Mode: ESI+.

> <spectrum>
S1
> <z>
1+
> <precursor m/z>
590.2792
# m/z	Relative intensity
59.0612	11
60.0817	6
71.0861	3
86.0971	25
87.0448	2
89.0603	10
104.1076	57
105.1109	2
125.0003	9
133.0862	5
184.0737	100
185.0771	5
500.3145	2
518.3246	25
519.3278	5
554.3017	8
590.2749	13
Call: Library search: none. Tentative formulas, best first: C32H45KN3O3S+, score 0.56. Top candidate: [M+K]+ of C32H45N3O3S. Under C32H45KN3O3S+: fragments: 125.0003 C4H6KO2+, 104.1076 C5H14NO+, 86.0971 C5H12N+, 60.0817 C3H10N+, 59.0612 C2H7N2+. RT = 166 s

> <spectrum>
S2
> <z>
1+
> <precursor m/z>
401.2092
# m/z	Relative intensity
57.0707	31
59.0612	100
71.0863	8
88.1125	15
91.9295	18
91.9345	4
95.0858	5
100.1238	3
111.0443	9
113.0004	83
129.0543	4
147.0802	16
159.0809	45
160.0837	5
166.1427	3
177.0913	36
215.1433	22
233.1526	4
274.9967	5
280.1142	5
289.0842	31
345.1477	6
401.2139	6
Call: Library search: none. No formula scored well. Small ions: 88.1125 C5H14N+, 71.0863 C5H11+, 59.0612 C2H7N2+, 57.0707 C4H9+. RT = 165 s

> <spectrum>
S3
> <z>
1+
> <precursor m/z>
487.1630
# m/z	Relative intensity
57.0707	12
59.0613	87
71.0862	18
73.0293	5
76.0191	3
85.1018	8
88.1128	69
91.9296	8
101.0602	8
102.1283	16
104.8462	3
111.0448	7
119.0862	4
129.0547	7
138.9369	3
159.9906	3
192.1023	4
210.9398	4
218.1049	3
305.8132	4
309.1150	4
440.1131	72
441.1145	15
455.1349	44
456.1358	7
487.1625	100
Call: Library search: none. No formula scored well. Small ions: 119.0862 C9H11+, 102.1283 C6H16N+, 88.1128 C5H14N+, 85.1018 C6H13+, 73.0293 C3H5O2+, 71.0862 C5H11+, 59.0613 C2H7N2+, 57.0707 C4H9+. RT = 166 s

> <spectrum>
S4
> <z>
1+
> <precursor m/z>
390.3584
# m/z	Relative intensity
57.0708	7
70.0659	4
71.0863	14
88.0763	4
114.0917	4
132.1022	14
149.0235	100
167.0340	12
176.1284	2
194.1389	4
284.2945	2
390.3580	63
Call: C22H48NO4+; most likely C22H48NO4 as [M]+. No structure assigned. RT = 160 s

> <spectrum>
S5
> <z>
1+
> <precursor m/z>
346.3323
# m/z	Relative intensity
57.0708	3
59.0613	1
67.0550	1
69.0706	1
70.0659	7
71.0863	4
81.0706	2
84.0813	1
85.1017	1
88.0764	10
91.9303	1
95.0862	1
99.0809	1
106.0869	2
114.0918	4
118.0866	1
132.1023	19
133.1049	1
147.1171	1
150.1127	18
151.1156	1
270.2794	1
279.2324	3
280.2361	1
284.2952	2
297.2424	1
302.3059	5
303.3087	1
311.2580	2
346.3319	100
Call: C20H44NO3+; most likely C20H44NO3 as [M]+. No structure assigned. Class: Organonitrogen compounds. (p = 0.87). RT = 164 s.
Fragment ions: 346.3319 C20H44NO3+ precursor | 302.3059 C18H40NO2+ loss of C2H4O | 284.2952 C18H38NO+ loss of C2H6O2 | 270.2794 C17H36NO+ loss of C3H8O2 | 150.1127 C6H16NO3+ loss of C14H28 | 132.1023 C6H14NO2+ | 114.0918 C6H12NO+ | 106.0869 C4H12NO2+ | 99.0809 C6H11O+ | 95.0862 C7H11+ | 88.0764 C4H10NO+ | 85.1017 C6H13+ | 84.0813 C5H10N+ | 81.0706 C6H9+ | 71.0863 C5H11+ | 70.0659 C4H8N+ | 69.0706 C5H9+ | 67.0550 C5H7+ | 57.0708 C4H9+
Candidates for C20H44NO3 [M]+, with the chance of each: 50% tris(2-hydroxyethyl)-tetradecylazanium, CCCCCCCCCCCCCC[N+](CCO)(CCO)CCO | 50% other

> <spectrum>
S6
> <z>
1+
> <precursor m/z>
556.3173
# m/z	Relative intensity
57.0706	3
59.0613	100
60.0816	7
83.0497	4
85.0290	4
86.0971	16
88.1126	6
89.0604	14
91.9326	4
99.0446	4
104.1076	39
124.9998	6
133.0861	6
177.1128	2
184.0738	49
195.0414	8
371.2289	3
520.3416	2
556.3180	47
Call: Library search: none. No formula scored well. Small ions: 104.1076 C5H14NO+, 89.0604 C4H9O2+, 88.1126 C5H14N+, 86.0971 C5H12N+, 60.0816 C3H10N+, 59.0613 C2H7N2+. Commonly read as 104.1076 (choline), though other structures fit. RT = 163 s

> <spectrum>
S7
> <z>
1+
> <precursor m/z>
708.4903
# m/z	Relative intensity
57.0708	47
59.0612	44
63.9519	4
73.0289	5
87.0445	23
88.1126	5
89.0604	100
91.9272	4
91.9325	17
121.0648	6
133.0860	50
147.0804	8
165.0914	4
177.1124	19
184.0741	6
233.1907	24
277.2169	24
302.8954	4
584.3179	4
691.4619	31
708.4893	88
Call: Best ion formula, uncertain: C36H70NO12+. (p = 0.61). RT = 163 s.
Fragment ions: 708.4893 C36H70NO12+ precursor | 691.4619 C36H67O12+ loss of NH3 | 277.2169 C18H29O2+ | 233.1907 C16H25O+ | 177.1124 C8H17O4+ | 147.0804 C10H11O+ | 133.0860 C6H13O3+ | 121.0648 C8H9O+ | 89.0604 C4H9O2+ | 87.0445 C4H7O2+ | 73.0289 C3H5O2+ | 57.0708 C4H9+
Candidates for C36H66O12 [M+NH4]+, with the chance of each: 44% Octoxynol-11, CC(C)(C)CC(C)(C)c1ccc(OCCOCCOCCOCCOCCOCCOCCOCCOCCOCCOCCO)cc1 | 4% CCCCCCCCc1ccc(OCCOCCOCCOCCOCCOCCOCCOCCOCCOCCOCCO)cc1 | 52% other

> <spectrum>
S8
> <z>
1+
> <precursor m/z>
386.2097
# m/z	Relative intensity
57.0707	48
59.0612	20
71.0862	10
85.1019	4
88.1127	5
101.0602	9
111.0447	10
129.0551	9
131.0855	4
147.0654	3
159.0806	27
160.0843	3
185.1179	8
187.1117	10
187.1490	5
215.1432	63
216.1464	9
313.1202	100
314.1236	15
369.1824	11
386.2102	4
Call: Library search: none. Tentative formulas, best first: C21H28N3O4+, score 0.20. Small ions: 71.0862 C5H11+, 59.0612 C2H7N2+, 57.0707 C4H9+. RT = 163 s

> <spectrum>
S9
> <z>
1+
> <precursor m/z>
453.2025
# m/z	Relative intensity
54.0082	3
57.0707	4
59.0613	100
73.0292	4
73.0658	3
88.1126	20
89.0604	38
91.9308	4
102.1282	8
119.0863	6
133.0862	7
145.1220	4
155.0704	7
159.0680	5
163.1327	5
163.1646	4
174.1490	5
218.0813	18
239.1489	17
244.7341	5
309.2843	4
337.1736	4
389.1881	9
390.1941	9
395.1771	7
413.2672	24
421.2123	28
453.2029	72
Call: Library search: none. Tentative formulas, best first: C25H29N2O6+, score 0.23. Small ions: 119.0863 C9H11+, 102.1282 C6H16N+, 89.0604 C4H9O2+, 88.1126 C5H14N+, 59.0613 C2H7N2+. Commonly read as 89.0604 (polyethylene glycol unit), though other structures fit. RT = 156 s

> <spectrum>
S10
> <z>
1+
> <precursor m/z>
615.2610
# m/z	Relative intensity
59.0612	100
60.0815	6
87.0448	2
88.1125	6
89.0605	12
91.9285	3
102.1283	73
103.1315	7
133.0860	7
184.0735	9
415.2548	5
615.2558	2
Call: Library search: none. Tentative formulas, best first: C24H43N2O16+, score 0.16. Small ions: 102.1283 C6H16N+, 89.0605 C4H9O2+, 88.1125 C5H14N+, 60.0815 C3H10N+, 59.0612 C2H7N2+. RT = 157 s

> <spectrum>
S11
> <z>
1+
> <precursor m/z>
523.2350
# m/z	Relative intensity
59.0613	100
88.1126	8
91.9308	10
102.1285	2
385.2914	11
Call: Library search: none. No formula scored well. Small ions: 88.1126 C5H14N+, 59.0613 C2H7N2+. RT = 159 s

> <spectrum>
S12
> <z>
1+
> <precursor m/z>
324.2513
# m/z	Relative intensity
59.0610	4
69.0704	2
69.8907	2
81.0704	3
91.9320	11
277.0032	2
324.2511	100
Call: Best ion formula, uncertain: C17H35NNaO3+. Another ion of the same compound would help confirm this. RT = 158 s

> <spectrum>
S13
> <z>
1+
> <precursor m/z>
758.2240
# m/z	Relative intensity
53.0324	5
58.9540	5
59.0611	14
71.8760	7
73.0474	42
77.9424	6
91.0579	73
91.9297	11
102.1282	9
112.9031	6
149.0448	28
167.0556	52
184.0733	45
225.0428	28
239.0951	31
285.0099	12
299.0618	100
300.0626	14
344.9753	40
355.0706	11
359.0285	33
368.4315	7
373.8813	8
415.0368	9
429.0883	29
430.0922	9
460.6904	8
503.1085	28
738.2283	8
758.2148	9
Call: Reads as siloxane background ion. (p = 0.95). RT = 160 s

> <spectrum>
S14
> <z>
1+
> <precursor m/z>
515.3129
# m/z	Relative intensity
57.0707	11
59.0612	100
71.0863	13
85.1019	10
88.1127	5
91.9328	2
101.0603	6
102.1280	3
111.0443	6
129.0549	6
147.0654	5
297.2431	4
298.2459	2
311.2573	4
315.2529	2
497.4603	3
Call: Best ion formula, uncertain: C29H48KO5+. Another ion of the same compound would help confirm this. Some main peaks are unassigned, so the spectrum may be mixed. RT = 159 s

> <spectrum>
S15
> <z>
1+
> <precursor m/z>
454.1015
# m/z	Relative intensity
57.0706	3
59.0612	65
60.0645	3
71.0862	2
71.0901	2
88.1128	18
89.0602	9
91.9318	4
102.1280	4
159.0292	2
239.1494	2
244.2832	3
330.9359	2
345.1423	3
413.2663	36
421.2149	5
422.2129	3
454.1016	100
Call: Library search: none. No formula scored well. Small ions: 102.1280 C6H16N+, 89.0602 C4H9O2+, 88.1128 C5H14N+, 59.0612 C2H7N2+. RT = 157 s

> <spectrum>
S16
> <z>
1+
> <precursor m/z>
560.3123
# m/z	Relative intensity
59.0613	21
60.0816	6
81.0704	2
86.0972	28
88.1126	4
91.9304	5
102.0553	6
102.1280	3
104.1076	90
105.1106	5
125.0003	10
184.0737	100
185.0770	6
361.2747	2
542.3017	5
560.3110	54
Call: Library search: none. No formula scored well. Small ions: 104.1076 C5H14NO+, 102.0553 C4H8NO2+, 86.0972 C5H12N+, 60.0816 C3H10N+, 59.0613 C2H7N2+. Commonly read as 104.1076 (choline), though other structures fit. RT = 162 s

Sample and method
Organism: Homo sapiens
MS platform: Q-Exactive
Preparation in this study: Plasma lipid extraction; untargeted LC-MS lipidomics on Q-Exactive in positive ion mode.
Method: positive mode LC-MS, Q-Exactive
Clinical group: early-stage lung cancer
Material: plasma
Title: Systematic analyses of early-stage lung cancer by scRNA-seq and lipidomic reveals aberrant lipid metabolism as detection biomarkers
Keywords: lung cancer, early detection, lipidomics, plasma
